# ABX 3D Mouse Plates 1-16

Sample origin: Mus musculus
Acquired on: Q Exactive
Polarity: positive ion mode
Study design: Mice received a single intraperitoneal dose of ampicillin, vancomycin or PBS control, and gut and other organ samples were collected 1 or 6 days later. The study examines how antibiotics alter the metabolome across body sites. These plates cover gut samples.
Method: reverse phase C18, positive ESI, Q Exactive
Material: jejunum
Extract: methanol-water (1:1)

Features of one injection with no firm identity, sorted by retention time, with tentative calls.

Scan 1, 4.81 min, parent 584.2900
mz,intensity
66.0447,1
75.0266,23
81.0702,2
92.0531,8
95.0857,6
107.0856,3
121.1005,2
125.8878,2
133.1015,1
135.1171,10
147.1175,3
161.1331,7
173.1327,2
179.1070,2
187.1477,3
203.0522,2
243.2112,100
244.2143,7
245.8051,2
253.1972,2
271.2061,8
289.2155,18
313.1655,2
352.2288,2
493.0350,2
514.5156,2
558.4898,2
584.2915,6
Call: By mass alone: 161.1331 C12H17+, 135.1171 C10H15+, 95.0857 C7H11+.

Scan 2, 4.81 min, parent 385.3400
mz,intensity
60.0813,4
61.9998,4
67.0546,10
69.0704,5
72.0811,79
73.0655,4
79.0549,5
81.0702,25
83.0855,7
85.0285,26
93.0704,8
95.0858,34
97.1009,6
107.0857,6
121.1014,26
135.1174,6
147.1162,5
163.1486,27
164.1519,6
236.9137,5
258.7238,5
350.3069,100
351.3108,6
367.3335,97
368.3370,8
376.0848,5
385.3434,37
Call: By mass alone: 163.1486 C12H19+, 135.1174 C10H15+, 121.1014 C9H13+, 107.0857 C8H11+, 97.1009 C7H13+, 95.0858 C7H11+, 93.0704 C7H9+, 85.0285 C4H5O2+, 83.0855 C6H11+, 81.0702 C6H9+, 79.0549 C6H7+, 72.0811 C4H10N+, 67.0546 C5H7+.

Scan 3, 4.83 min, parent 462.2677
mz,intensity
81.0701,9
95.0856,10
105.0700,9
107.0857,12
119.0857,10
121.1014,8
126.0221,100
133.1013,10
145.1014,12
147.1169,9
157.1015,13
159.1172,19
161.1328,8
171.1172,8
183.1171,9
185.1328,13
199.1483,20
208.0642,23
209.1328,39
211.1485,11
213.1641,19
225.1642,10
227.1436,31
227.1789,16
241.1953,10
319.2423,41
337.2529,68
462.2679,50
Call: Ion formula probably C26H40NO4S+. Estimated probability 0.64.
Peak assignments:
  81.0701: C6H9+
  95.0856: C7H11+
  105.0700: C8H9+
  107.0857: C8H11+
  119.0857: C9H11+
  121.1014: C9H13+
  126.0221: C2H8NO3S+
  133.1013: C10H13+
  145.1014: C11H13+
  147.1169: C11H15+
  157.1015: C12H13+
  159.1172: C12H15+
  161.1328: C12H17+
  171.1172: C13H15+
  183.1171: C14H15+
  185.1328: C14H17+
  199.1483: C15H19+
  208.0642: C7H14NO4S+
  209.1328: C16H17+
  211.1485: C16H19+
  213.1641: C16H21+
  225.1642: C17H21+
  227.1436: C16H19O+
  227.1789: C17H23+
  241.1953: C18H25+
  319.2423: C24H31+ loss of C2H9NO4S
  337.2529: C24H33O+ loss of C2H7NO3S
  462.2679: precursor

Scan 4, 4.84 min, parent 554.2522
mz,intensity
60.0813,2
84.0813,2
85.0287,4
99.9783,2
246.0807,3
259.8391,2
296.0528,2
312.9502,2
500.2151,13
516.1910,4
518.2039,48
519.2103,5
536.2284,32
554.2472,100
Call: By mass alone: 85.0287 C4H5O2+, 84.0813 C5H10N+, 60.0813 C3H10N+.

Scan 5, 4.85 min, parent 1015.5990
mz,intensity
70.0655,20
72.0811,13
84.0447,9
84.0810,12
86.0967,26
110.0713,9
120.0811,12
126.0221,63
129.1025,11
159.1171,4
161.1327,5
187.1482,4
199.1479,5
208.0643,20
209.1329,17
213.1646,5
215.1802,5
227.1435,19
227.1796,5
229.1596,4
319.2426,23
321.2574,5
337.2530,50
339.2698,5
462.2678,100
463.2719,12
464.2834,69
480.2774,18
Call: By mass alone: 120.0811 C8H10N+, 110.0713 C5H8N3+, 86.0967 C5H12N+, 84.0810 C5H10N+, 84.0447 C4H6NO+, 72.0811 C4H10N+, 70.0655 C4H8N+.

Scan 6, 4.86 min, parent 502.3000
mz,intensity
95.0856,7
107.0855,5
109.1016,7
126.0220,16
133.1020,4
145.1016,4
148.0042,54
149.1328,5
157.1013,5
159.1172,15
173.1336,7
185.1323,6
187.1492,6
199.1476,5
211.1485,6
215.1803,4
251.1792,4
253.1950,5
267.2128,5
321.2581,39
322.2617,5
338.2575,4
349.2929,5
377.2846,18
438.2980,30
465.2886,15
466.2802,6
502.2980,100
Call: Precursor loses 2 H2O to 466.2802. By mass alone: 159.1172 C12H15+, 157.1013 C12H13+, 149.1328 C11H17+, 145.1016 C11H13+, 109.1016 C8H13+, 107.0855 C8H11+, 95.0856 C7H11+.

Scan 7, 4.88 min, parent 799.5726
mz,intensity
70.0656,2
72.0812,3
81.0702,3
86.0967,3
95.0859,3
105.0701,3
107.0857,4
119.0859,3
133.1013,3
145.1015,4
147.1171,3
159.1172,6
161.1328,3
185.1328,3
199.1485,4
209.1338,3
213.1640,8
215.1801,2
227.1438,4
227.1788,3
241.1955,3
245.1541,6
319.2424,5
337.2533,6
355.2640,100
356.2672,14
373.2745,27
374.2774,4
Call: Ion formula probably C48H79O9+. Another ion of the same compound would help confirm this. Estimated probability 0.88.
Peak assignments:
  159.1172: C12H15+
  199.1485: C15H19+
  213.1640: C16H21+
  227.1438: C16H19O+
  245.1541: C16H21O2+
  319.2424: C24H31+
  337.2533: C24H33O+
  355.2640: C24H35O2+
  373.2745: C24H37O3+

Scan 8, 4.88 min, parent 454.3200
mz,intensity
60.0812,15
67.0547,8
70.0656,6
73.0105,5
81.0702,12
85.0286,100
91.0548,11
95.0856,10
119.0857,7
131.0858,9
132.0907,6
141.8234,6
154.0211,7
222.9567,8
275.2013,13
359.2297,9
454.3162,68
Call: By mass alone: 131.0858 C10H11+, 119.0857 C9H11+, 95.0856 C7H11+, 91.0548 C7H7+, 85.0286 C4H5O2+, 81.0702 C6H9+, 70.0656 C4H8N+, 67.0547 C5H7+, 60.0812 C3H10N+.

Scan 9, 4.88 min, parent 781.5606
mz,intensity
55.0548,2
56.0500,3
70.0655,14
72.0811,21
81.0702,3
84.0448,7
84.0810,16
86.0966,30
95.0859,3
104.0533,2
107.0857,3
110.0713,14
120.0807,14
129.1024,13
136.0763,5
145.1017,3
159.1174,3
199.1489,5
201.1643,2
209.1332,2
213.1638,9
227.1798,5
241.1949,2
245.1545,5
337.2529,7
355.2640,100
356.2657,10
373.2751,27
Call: By mass alone: 120.0807 C8H10N+, 110.0713 C5H8N3+, 86.0966 C5H12N+, 84.0810 C5H10N+, 84.0448 C4H6NO+, 72.0811 C4H10N+, 70.0655 C4H8N+.

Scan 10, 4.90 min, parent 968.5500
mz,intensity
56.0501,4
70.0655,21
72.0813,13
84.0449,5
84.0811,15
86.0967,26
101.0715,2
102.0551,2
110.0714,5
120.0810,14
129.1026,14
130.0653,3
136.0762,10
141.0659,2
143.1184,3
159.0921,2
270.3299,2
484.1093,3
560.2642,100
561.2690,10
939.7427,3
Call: By mass alone: 136.0762 C8H10NO+, 120.0810 C8H10N+, 86.0967 C5H12N+, 84.0811 C5H10N+, 84.0449 C4H6NO+, 72.0813 C4H10N+, 70.0655 C4H8N+.

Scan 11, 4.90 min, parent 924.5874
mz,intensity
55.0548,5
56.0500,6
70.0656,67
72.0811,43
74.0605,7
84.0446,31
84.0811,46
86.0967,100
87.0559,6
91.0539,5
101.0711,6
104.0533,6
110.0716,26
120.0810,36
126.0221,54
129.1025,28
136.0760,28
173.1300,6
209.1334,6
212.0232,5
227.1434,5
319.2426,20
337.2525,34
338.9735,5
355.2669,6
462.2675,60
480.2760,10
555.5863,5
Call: By mass alone: 136.0760 C8H10NO+, 120.0810 C8H10N+, 110.0716 C5H8N3+, 101.0711 C4H9N2O+, 87.0559 C3H7N2O+, 86.0967 C5H12N+, 84.0811 C5H10N+, 84.0446 C4H6NO+, 74.0605 C3H8NO+, 72.0811 C4H10N+, 70.0656 C4H8N+, 56.0500 C3H6N+, 55.0548 C4H7+.

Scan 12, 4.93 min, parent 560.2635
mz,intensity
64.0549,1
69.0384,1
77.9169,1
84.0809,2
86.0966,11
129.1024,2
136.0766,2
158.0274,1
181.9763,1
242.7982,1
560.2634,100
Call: By mass alone: 86.0966 C5H12N+, 84.0809 C5H10N+.

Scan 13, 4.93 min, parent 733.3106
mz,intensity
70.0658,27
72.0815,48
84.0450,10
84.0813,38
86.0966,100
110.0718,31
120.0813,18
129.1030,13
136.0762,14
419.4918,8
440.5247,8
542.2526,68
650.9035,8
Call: By mass alone: 136.0762 C8H10NO+, 120.0813 C8H10N+, 86.0966 C5H12N+, 84.0813 C5H10N+, 84.0450 C4H6NO+, 72.0815 C4H10N+, 70.0658 C4H8N+.

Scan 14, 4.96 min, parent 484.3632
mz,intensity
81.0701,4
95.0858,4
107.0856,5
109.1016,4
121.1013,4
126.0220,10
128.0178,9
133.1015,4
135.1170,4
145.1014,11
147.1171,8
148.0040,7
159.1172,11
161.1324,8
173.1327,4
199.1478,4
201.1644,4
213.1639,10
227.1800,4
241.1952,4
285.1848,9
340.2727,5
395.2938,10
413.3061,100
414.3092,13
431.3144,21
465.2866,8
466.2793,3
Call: Likely CC(CCCC(CO)C(=O)O)C1CCC2C3C(O)CC4CC(O)CCC4(C)C3CC(O)C12C or a close isomer (C27H46O6, [M+NH4]+). Class: Steroids and steroid derivatives. Estimated probability 0.86.
Peak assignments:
  81.0701: C6H9+
  107.0856: C8H11+
  109.1016: C8H13+
  133.1015: C10H13+
  135.1170: C10H15+
  145.1014: C11H13+
  147.1171: C11H15+
  159.1172: C12H15+
  161.1324: C12H17+
  201.1644: C15H21+
  213.1639: C16H21+
  241.1952: C18H25+
  395.2938: C27H39O2+ loss of H11NO4
  413.3061: C27H41O3+ loss of H9NO3
  431.3144: C27H43O4+ loss of 2 H2O + NH3
Chance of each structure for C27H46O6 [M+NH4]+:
  CC(CCC(O)C(C)C(=O)O)C1CCC2C3C(O)CC4CC(O)CCC4(C)C3CC(O)C12C, p=9%
  CC(CCCC(CO)C(=O)O)C1CCC2C3C(O)CC4CC(O)CCC4(C)C3CC(O)C12C, p=8%
  CC(CCCC(C)C1CCC2C3C(O)CC4CC(O)CC(O)C4(C)C3CC(O)C12C)C(=O)O, p=3%
  none of these, p=80%

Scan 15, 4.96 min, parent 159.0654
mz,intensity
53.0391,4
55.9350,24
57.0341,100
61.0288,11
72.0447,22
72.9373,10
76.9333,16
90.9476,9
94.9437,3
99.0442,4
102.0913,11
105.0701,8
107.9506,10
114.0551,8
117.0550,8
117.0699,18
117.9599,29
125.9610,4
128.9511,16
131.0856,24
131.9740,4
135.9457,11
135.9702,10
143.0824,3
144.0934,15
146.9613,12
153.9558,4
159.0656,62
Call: C7H11O4+; most likely C7H10O4 as [M+H]+. No structure assigned.

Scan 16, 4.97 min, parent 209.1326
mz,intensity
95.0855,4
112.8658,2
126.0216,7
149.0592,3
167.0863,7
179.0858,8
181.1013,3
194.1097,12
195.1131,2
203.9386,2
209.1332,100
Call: Ion formula probably C16H17+. Estimated probability 0.77.
Peak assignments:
  95.0855: C7H11+ loss of C9H6
  167.0863: C13H11+ loss of C3H6
  179.0858: C14H11+ loss of C2H6
  181.1013: C14H13+ loss of C2H4
  194.1097: C15H14+•
  209.1332: precursor

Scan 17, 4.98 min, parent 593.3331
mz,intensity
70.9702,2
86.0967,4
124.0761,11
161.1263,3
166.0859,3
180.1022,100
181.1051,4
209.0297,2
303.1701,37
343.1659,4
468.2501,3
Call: Tentatively Urobilinogen, CCC1=C(C)C(Cc2[nH]c(Cc3[nH]c(CC4NC(=O)C(C)=C4CC)c(C)c3CCC(=O)O)c(CCC(=O)O)c2C)NC1=O (C33H44N4O6, [M+H]+). Class: Tetrapyrroles and derivatives. Estimated probability 0.69.
Peak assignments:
  86.0967: C5H12N+
  124.0761: C7H10NO+
  180.1022: C10H14NO2+
  303.1701: C17H23N2O3+
  343.1659: C19H23N2O4+
Chance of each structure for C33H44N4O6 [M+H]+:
  Urobilinogen, CCC1=C(C)C(Cc2[nH]c(Cc3[nH]c(CC4NC(=O)C(C)=C4CC)c(C)c3CCC(=O)O)c(CCC(=O)O)c2C)NC1=O, p=69%
  CCC1=C(C)C(Cc2[nH]c(Cc3[nH]c(CC4NC(=O)C(CC)=C4C)c(C)c3CCC(=O)O)c(CCC(=O)O)c2C)NC1=O, p=6%
  none of these, p=25%

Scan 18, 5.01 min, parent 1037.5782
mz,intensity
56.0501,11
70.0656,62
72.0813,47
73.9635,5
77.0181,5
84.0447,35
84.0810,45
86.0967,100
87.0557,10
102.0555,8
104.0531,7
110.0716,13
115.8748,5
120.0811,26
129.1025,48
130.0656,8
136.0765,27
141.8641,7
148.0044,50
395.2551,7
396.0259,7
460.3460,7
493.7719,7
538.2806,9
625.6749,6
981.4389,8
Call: Ion formula probably C48H79N10O15+. The selected precursor is its M+2 isotope peak. Estimated probability 0.64.

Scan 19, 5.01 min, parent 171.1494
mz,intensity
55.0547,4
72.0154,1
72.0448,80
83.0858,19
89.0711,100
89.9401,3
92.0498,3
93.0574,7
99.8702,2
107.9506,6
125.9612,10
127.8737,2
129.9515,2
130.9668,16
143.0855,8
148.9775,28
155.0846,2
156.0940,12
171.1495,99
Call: Tentatively 3-Cyclohexyl-1,1-dimethylurea, CN(C)C(=O)NC1CCCCC1 (C9H18N2O, [M+H]+). Estimated probability 0.55.
Peak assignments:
  72.0448: C3H6NO+ loss of C6H13N
  83.0858: C6H11+ loss of C3H8N2O
  89.0711: C3H9N2O+ loss of C6H10
  171.1495: precursor
Chance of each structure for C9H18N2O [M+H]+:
  3-Cyclohexyl-1,1-dimethylurea, CN(C)C(=O)NC1CCCCC1, p=55%
  none of these, p=45%
